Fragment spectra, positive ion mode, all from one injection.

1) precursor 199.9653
65.038 / 1.00 C5H5+
68.979 / 0.32 C3HS+
91.042 / 0.27 C6H5N+•
96.002 / 0.50 C5H4S+•
102.128 / 0.27
108.002 / 0.80 C6H4S+•
109.010 / 0.70 C6H5S+ loss of CHNS2
123.013 / 0.46 C6H5NS+•
135.013 / 0.31 C7H5NS+•
166.985 / 0.29 C7H5NS2+•
Annotation?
Ion C7H6NS3+, likely [M+H]+ of C7H5NS3; structure open. Retention time: 1119 s.
Chance of each structure for C7H5NS3 [M+H]+: 2-(disulfanyl)-1,3-benzothiazole, SSc1nc2ccccc2s1, p=0.49; something else, p=0.51

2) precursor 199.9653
65.039 / 1.00 C5H5+
68.979 / 0.26 C3HS+
77.039 / 0.24 C6H5+
81.987 / 0.27 C4H2S+•
96.002 / 0.44 C5H4S+•
108.003 / 0.81 C6H4S+•
109.010 / 0.59 C6H5S+ loss of CHNS2
122.005 / 0.36 C6H4NS+ loss of CH2S2
123.013 / 0.56 C6H5NS+•
135.013 / 0.33 C7H5NS+•
Which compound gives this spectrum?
Ion C7H6NS3+, likely [M+H]+ of C7H5NS3; structure open. Retention time: 1122 s.
Chance of each structure for C7H5NS3 [M+H]+: 2-(disulfanyl)-1,3-benzothiazole, SSc1nc2ccccc2s1, p=0.49; something else, p=0.51

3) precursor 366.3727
55.054 / 1.00 C4H7+
57.069 / 0.86 C4H9+
69.070 / 0.14 C5H9+
71.085 / 0.14 C5H11+
74.060 / 0.18 C3H8NO+
83.085 / 0.16 C6H11+
88.075 / 0.42 C4H10NO+
102.091 / 0.19 C5H12NO+
165.978 / 0.10
166.985 / 0.12
Annotation?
Ion C24H48NO+, likely [M+H]+ of C24H47NO; structure open. A better scan would help confirm this. Retention time: 1125 s.
Chance of each structure for C24H47NO [M+H]+: N-cyclohexyloctadecanamide, CCCCCCCCCCCCCCCCCC(=O)NC1CCCCC1, p=0.07; something else, p=0.93

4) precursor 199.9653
65.039 / 1.00 C5H5+
68.979 / 0.39 C3HS+
81.987 / 0.22 C4H2S+•
91.041 / 0.23 C6H5N+•
96.003 / 0.52 C5H4S+•
108.003 / 0.72 C6H4S+•
109.011 / 0.84 C6H5S+ loss of CHNS2
122.005 / 0.56 C6H4NS+ loss of CH2S2
123.013 / 0.28 C6H5NS+•
166.985 / 0.19 C7H5NS2+•
What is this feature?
Ion C7H6NS3+, likely [M+H]+ of C7H5NS3; structure open. Retention time: 1126 s.
Chance of each structure for C7H5NS3 [M+H]+: 2-(disulfanyl)-1,3-benzothiazole, SSc1nc2ccccc2s1, p=0.49; something else, p=0.51

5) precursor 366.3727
55.054 / 1.00 C4H7+
57.070 / 0.81 C4H9+
69.070 / 0.13 C5H9+
71.085 / 0.10 C5H11+
74.060 / 0.17 C3H8NO+
83.086 / 0.14 C6H11+
88.076 / 0.40 C4H10NO+
102.091 / 0.16 C5H12NO+
165.978 / 0.08
166.985 / 0.13
Which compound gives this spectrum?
Ion C24H48NO+, likely [M+H]+ of C24H47NO; structure open. A better scan would help confirm this. Retention time: 1128 s.
Chance of each structure for C24H47NO [M+H]+: N-cyclohexyloctadecanamide, CCCCCCCCCCCCCCCCCC(=O)NC1CCCCC1, p=0.09; something else, p=0.91

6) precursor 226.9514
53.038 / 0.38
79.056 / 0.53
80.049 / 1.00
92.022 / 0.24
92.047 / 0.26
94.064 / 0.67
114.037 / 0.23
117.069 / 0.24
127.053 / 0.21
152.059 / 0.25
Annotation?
No confident match or formula. Retention time: 1135 s.

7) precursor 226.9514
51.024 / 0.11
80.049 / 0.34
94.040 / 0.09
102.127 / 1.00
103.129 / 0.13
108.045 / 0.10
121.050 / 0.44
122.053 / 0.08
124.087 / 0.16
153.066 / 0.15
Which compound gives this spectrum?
Unassigned. Retention time: 1137 s.

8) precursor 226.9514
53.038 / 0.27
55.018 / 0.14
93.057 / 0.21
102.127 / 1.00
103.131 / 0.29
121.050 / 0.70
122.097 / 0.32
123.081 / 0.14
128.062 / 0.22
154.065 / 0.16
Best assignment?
Unassigned. Retention time: 1140 s.

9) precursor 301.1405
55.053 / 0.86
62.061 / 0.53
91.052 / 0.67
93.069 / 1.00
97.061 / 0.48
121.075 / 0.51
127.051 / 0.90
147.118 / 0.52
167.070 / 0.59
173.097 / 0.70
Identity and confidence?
Fragments with one fitting formula: 121.075 C7H9N2+, 93.069 C7H9+. Retention time: 1141 s.

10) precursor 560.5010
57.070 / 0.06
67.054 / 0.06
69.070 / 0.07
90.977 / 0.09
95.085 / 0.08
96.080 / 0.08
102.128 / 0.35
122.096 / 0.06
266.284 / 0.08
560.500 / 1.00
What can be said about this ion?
Fragments with one fitting formula: 122.096 C8H12N+, 102.128 C6H16N+, 96.080 C6H10N+, 95.085 C7H11+, 69.070 C5H9+, 67.054 C5H7+, 57.070 C4H9+. Formula candidates: C31H66N3O5+ (69% of fragment height). Retention time: 1143 s.

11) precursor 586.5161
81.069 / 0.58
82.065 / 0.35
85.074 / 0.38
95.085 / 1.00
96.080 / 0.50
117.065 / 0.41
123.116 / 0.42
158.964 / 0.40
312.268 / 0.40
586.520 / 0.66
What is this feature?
Fragments with one fitting formula: 123.116 C9H15+, 117.065 C4H9N2O2+, 95.085 C7H11+, 82.065 C5H8N+, 81.069 C6H9+. Retention time: 1144 s.

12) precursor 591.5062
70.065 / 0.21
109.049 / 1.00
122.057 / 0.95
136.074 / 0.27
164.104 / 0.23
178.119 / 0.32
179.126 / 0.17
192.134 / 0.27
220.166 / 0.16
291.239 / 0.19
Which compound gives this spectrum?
Fragments with one fitting formula: 109.049 C3H9O4+, 70.065 C4H8N+. Possible markers: 70.065 (proline immonium). Retention time: 1148 s.

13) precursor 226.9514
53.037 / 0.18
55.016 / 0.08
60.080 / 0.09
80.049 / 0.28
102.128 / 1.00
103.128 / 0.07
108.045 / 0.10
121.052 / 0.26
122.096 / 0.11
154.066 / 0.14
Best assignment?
Unknown. Retention time: 1150 s.

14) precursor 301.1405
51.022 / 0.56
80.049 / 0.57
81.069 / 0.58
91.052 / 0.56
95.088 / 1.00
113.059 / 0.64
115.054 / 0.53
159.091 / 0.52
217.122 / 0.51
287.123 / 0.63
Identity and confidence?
Best ion formula, uncertain: C16H22NaO4+. Retention time: 1151 s.

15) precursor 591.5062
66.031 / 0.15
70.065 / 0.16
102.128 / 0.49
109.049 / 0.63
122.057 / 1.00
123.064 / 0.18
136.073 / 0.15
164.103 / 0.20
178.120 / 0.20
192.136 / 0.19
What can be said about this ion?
Fragments with one fitting formula: 109.049 C3H9O4+, 102.128 C6H16N+, 70.065 C4H8N+. Possible markers: 70.065 (proline immonium). Retention time: 1156 s.

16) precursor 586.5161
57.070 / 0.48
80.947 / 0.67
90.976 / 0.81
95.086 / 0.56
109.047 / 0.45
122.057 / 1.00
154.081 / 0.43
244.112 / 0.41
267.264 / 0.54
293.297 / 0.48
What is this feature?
Fragments with one fitting formula: 95.086 C7H11+, 57.070 C4H9+. Retention time: 1157 s.

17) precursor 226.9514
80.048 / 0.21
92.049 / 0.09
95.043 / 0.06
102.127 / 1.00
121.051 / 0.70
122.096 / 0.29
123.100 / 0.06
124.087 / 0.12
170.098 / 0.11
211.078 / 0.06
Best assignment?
Not annotated. Retention time: 1159 s.

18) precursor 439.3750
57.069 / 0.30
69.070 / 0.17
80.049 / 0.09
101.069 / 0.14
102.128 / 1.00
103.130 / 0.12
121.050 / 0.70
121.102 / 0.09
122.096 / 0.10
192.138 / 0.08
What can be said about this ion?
Fragments with one fitting formula: 122.096 C8H12N+, 102.128 C6H16N+, 80.049 C5H6N+, 69.070 C5H9+, 57.069 C4H9+. Retention time: 1162 s.

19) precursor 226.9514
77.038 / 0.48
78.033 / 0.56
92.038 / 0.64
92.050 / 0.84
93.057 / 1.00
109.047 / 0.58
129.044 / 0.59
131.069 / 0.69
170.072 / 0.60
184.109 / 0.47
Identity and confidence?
Unassigned. Retention time: 1163 s.

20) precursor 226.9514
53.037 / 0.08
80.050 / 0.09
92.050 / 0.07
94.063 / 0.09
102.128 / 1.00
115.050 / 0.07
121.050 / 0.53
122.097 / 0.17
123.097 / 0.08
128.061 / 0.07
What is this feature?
No confident match or formula. Retention time: 1165 s.

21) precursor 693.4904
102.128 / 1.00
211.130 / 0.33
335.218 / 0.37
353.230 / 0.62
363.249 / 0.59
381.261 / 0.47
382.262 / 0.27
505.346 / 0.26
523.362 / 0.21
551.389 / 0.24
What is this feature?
Fragments with one fitting formula: 102.128 C6H16N+. Retention time: 1168 s.

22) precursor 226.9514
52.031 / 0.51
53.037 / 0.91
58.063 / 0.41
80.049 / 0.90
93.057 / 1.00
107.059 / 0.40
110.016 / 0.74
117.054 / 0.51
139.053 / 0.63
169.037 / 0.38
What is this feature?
Unknown. Retention time: 1169 s.

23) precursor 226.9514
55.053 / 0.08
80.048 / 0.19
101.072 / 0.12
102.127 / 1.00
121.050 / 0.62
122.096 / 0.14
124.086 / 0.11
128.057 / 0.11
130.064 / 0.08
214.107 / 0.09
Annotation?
Unassigned. Retention time: 1171 s.

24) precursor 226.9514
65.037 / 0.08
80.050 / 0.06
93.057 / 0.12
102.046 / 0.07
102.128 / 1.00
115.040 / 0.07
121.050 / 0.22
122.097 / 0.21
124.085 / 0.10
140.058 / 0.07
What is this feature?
No annotation. Retention time: 1174 s.

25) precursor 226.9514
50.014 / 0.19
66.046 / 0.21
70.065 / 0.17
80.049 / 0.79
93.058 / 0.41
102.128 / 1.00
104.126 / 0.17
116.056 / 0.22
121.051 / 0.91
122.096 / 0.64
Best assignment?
No annotation. Retention time: 1177 s.

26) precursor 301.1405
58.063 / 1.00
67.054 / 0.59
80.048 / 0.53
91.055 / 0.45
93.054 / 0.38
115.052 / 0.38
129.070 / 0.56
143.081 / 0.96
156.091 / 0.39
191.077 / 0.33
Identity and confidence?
Best ion formula, uncertain: C16H22NaO4+. Retention time: 1178 s.

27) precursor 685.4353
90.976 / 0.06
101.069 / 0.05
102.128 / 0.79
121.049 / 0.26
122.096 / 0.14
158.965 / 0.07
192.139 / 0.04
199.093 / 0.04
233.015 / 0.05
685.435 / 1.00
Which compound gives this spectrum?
Fragments with one fitting formula: 122.096 C8H12N+, 121.049 C4H9O4+, 102.128 C6H16N+. Retention time: 1180 s.

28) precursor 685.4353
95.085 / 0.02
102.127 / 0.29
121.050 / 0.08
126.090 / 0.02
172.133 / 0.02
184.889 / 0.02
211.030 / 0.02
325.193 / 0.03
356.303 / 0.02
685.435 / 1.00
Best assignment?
Fragments with one fitting formula: 172.133 C9H18NO2+, 102.127 C6H16N+, 95.085 C7H11+. Retention time: 1184 s.

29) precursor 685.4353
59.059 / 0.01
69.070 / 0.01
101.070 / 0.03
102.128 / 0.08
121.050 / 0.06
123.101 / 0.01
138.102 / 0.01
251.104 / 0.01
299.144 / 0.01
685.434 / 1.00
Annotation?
Fragments with one fitting formula: 102.128 C6H16N+, 101.070 C4H9N2O+, 69.070 C5H9+. Retention time: 1187 s.

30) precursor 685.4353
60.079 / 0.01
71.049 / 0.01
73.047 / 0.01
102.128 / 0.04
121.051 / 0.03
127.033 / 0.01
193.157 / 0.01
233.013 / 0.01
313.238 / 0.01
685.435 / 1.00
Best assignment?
Fragments with one fitting formula: 102.128 C6H16N+, 71.049 C4H7O+. Retention time: 1205 s.

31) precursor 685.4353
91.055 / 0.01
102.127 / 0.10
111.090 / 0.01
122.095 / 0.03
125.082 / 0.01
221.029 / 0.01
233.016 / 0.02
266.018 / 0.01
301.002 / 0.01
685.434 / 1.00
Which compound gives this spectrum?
Fragments with one fitting formula: 125.082 C5H9N4+, 102.127 C6H16N+. Retention time: 1208 s.

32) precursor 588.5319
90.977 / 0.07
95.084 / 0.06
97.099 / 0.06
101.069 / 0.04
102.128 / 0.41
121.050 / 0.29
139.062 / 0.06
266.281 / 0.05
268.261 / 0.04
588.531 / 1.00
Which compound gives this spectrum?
Fragments with one fitting formula: 102.128 C6H16N+. Retention time: 1211 s.

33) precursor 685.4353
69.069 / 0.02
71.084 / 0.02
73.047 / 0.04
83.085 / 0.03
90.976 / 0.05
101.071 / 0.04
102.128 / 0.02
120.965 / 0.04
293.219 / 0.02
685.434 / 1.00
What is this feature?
Fragments with one fitting formula: 102.128 C6H16N+, 101.071 C4H9N2O+, 83.085 C6H11+. Retention time: 1212 s.

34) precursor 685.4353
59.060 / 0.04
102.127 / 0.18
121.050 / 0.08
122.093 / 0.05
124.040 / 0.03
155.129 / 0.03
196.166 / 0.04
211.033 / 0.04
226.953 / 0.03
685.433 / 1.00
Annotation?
Fragments with one fitting formula: 102.127 C6H16N+, 59.060 C2H7N2+. Retention time: 1217 s.

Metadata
Listed for the study as a whole: bacterial community associated with wheatgrass, Agropyron cristatum
Mass spectrometer: Agilent iFunnel 6550 Q-ToF LC/MS System
Study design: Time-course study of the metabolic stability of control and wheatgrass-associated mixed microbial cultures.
Sample: material: mixed microbial culture
Study: Metabolic output from Wheatgrass Mixed Microbial Culture
MassIVE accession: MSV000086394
